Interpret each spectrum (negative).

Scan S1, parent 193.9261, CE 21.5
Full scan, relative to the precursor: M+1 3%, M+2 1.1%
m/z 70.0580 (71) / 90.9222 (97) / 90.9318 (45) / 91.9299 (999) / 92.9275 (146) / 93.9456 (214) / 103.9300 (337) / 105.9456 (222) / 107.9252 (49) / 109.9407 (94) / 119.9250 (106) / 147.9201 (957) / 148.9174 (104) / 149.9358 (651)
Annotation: Reads as inorganic or metal-containing ion. Eluted at 1.3 min.

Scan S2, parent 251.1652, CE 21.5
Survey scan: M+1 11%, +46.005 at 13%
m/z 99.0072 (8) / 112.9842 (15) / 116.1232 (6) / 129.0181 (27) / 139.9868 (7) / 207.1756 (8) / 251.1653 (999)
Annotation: Ion formula probably C15H23O3-. This scan alone may not settle the call. Eluted at 1.3 min.

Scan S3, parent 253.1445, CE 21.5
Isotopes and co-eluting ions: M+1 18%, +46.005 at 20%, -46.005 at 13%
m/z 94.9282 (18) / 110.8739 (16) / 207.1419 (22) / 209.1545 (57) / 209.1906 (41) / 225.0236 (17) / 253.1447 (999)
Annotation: Composition C14H21O4-; not identified further. This scan alone may not settle the call. Eluted at 1.3 min.

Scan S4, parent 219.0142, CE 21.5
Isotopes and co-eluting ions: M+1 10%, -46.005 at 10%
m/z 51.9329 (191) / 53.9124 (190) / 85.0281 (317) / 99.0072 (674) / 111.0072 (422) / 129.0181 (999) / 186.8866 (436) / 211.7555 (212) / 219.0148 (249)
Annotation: Ion formula probably C7H7O8-. Eluted at 1.3 min.

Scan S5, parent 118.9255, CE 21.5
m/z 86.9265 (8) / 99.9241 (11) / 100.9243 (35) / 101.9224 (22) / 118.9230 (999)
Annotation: Reads as inorganic or metal-containing ion. The spectrum may be mixed. Eluted at 1.3 min.

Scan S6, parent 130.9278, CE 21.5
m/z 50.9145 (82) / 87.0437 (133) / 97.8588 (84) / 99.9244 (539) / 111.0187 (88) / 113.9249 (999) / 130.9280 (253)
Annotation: Reads as inorganic or metal-containing ion. Eluted at 1.3 min.

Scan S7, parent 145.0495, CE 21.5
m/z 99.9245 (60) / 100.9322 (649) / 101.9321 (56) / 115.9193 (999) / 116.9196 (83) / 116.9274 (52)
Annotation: Reads as inorganic or metal-containing ion. The spectrum may be mixed. Eluted at 1.3 min.

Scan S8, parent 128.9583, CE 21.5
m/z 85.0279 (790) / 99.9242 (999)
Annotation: Reads as inorganic or metal-containing ion. This scan alone may not settle the call. The spectrum may be mixed. Eluted at 1.3 min.

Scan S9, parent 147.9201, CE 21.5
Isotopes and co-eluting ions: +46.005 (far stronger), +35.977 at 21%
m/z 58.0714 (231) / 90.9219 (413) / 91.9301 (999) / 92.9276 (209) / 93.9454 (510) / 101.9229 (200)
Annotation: Reads as inorganic or metal-containing ion. Eluted at 1.3 min.

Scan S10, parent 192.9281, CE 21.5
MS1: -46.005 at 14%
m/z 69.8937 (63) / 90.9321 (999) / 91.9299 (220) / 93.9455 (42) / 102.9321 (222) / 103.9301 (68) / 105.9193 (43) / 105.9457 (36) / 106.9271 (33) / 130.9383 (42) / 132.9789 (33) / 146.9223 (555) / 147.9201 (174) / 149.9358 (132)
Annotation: Reads as inorganic or metal-containing ion. Eluted at 1.3 min.

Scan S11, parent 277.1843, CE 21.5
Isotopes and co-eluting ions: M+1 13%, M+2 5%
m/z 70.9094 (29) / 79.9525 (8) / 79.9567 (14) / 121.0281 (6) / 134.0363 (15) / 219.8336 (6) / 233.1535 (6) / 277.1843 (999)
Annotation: Ion formula probably C14H29O3S-. This scan alone may not settle the call. Eluted at 1.3 min.

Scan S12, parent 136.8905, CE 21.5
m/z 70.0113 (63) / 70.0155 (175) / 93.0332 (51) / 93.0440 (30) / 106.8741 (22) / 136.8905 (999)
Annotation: Reads as inorganic or metal-containing ion. This scan alone may not settle the call. Eluted at 1.4 min.

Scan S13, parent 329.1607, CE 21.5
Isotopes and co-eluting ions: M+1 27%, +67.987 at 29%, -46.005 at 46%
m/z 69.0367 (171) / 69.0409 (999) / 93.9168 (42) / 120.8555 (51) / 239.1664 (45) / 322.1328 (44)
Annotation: Ion formula probably C16H25O7-. This scan alone may not settle the call. Much of the strong signal is not assigned to this ion. Eluted at 1.4 min.

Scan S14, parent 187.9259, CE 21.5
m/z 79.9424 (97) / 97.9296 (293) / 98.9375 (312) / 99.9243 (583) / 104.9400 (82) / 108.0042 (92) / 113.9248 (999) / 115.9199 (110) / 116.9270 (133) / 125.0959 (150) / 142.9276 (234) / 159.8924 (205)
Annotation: Reads as inorganic or metal-containing ion. Eluted at 1.4 min.

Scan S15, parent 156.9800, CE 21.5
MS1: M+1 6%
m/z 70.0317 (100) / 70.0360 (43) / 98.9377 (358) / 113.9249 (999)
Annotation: Reads as inorganic or metal-containing ion. Eluted at 1.4 min.

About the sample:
Organism or sample type: Solanum lycopersicum
Acquired on: Thermo Q Exactive Plus Orbitrap
Strain: Moneymaker
Extract: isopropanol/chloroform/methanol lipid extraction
Treatment: hypoxia (48 h waterlogging)
Method: C30 reversed phase, negative mode
Material: roots
Title: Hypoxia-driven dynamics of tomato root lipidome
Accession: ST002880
